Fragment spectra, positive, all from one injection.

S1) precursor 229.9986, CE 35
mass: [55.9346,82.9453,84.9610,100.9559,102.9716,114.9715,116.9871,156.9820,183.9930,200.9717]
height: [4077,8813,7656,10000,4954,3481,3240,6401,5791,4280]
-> Reads as inorganic or metal-containing ion. Confidence 0.65. Retention time: 14.6 min.

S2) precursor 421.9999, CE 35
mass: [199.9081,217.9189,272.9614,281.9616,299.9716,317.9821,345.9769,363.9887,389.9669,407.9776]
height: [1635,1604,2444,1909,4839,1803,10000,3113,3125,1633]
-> Reads as inorganic or metal-containing ion. Confidence 0.65. The spectrum may be mixed. Retention time: 14.6 min.

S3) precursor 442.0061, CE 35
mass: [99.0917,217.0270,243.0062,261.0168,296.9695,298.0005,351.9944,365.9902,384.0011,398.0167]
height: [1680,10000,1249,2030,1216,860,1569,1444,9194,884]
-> Fragments with one fitting formula: 99.0917 C5H11N2+. Formula candidates: C10H13N5O11PS+ 0.16. Retention time: 14.6 min.

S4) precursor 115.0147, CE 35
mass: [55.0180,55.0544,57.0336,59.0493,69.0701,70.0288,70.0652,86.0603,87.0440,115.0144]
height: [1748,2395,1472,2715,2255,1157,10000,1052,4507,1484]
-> No annotation. Retention time: 14.7 min.

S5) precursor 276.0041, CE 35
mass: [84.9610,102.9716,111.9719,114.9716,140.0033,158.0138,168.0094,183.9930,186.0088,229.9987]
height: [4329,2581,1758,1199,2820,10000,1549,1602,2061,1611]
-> Probably not a sample metabolite as such: iron adduct ion, FeC7H12N2O6+. Confidence 0.91. Retention time: 14.7 min.

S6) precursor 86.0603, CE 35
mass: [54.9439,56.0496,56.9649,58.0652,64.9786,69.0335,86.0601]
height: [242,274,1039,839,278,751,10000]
annotation: [null,"C3H6N+ (CH2O lost)",null,"C3H8N+ (CO lost)",null,"C4H5O+ (NH3 lost)","C4H8NO+ (precursor)"]
-> Ion formula C4H8NO+; adduct and structure open. May be an in-source fragment. Confidence 1.00. The spectrum may be mixed. Retention time: 14.7 min.

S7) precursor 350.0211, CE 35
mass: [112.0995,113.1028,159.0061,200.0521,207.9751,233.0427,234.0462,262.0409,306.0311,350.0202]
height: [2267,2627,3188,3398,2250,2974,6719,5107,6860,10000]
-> Losses from the precursor: CO2 to 306.0311. Formula candidates: C11H13ClN3O6S+ 0.11. Retention time: 14.7 min.

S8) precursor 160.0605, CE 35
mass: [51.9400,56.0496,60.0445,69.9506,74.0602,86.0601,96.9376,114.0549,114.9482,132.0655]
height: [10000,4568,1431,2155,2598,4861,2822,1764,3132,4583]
annotation: [null,"C3H6N+","C2H6NO+",null,"C3H8NO+ (C3H2O3 lost)","C4H8NO+ (C2H2O3 lost)",null,"C5H8NO2+ (CH2O2 lost)",null,"C5H10NO3+ (CO lost)"]
-> Best ion formula, uncertain: C6H10NO4+. May be an in-source fragment. Confidence 0.84. The spectrum may be mixed. Retention time: 14.8 min.

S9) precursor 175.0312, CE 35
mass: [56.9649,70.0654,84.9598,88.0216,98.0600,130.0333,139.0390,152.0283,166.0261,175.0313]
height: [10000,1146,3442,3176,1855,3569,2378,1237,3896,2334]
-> Fragments with one fitting formula: 98.0600 C5H8NO+. The spectrum may be mixed. Retention time: 14.9 min.

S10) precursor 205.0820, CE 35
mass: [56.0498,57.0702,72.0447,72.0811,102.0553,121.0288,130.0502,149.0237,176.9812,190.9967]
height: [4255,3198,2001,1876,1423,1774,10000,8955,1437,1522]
annotation: ["C3H6N+","C4H9+","C3H6NO+","C4H10N+","C4H8NO2+",null,"C5H8NO3+ (C2H5NO2 lost)",null,null,null]
-> Ion C7H13N2O5+, likely [M+H]+ of C7H12N2O5; structure open. Confidence 0.90. Retention time: 14.9 min.
Candidates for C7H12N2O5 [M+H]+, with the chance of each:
  0.18 O=CN(CCNCC(=O)O)CC(=O)O (in silico)
  0.04 glycyl-glutamate, NCC(=O)NC(CCC(=O)O)C(=O)O
  0.78 none of these

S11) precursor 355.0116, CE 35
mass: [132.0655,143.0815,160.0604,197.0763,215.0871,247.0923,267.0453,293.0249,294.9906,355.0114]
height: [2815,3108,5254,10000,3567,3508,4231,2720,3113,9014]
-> Losses from the precursor: C2H4O2 to 294.9906. Fragments with one fitting formula: 143.0815 C6H11N2O2+, 132.0655 C5H10NO3+. Retention time: 14.9 min.

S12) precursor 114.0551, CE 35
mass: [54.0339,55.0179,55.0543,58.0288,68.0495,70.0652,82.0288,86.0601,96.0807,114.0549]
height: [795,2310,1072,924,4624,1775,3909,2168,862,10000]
annotation: ["C3H4N+ (C2H4O2 lost)","C3H3O+ (C2H5NO lost)","C4H7+ (CHNO2 lost)","C2H4NO+ (C3H4O lost)","C4H6N+ (CH2O2 lost)","C4H8N+ (CO2 lost)","C4H4NO+ (CH4O lost)","C4H8NO+ (CO lost)",null,"C5H8NO2+ (precursor)"]
-> Ion C5H8NO2+, likely [M+H]+ of C5H7NO2; structure open. Confidence 0.71. The spectrum may be mixed. Retention time: 15.0 min.

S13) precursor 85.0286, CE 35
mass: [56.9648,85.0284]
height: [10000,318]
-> Best ion formula, uncertain: C4H5O2+. This ion alone may not settle the call. Some main peaks are unassigned, so the spectrum may be mixed. The spectrum may be mixed. Retention time: 15.0 min.

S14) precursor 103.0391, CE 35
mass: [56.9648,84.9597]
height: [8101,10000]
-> Ion C4H7O3+, likely [M+H]+ of C4H6O3; structure open. Some main peaks are unassigned, so the spectrum may be mixed. The spectrum may be mixed. Retention time: 15.0 min.

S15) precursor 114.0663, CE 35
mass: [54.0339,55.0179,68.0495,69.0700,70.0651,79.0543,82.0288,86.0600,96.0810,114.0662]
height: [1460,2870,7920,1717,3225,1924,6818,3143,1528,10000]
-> Ion C4H8N3O+, likely [M+H]+ of C4H7N3O; structure open. The spectrum may be mixed. Retention time: 15.0 min.

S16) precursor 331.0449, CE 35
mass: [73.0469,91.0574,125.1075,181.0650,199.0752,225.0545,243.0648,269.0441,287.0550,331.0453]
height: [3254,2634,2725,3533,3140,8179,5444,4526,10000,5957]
annotation: [null,null,null,"C13H9O+","C13H11O2+","C14H9O3+","C14H11O4+ (C2O4 lost)","C15H9O5+ (CH2O3 lost)","C15H11O6+ (CO2 lost)","C16H11O8+ (precursor)"]
-> Best ion formula, uncertain: C16H11O8+. Confidence 0.60. Retention time: 15.0 min.

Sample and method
Instrument: Thermo Orbitrap ID-X tribrid
This injection: run type: pooled QC; chromatography: Reversed phase; Thermo Accucore C18 (100 2.1mm, 2.6um); material: Blood (plasma)
Data set: Metabolomics of COVID patients
